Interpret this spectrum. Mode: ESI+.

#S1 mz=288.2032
86.096 999 C5H12N+
91.889 39
136.908 34
158.092 49 C6H12N3O2+ (loss of C6H14N2O)
175.119 111 C6H15N4O2+ (loss of C6H11NO)
Interpretation: Ion C12H26N5O3+, likely [M+H]+ of C12H25N5O3; structure open. (p = 0.88). Retention time: 3.3 min.
Possible structures for C12H25N5O3 [M+H]+ (probability): isoleucylarginine, CCC(C)C(N)C(=O)NC(CCCN=C(N)N)C(=O)O (0.07) | LR dipeptide, CC(C)CC(N)C(=O)NC(CCCN=C(N)N)C(=O)O (0.04) | not listed (0.89)

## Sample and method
Acquired on: Orbitrap Fusion
Study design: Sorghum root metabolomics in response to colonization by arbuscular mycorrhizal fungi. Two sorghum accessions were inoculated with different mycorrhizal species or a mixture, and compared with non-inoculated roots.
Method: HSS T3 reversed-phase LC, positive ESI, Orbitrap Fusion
Run type: pooled QC
Dataset: Sorghum Root Metabolomics
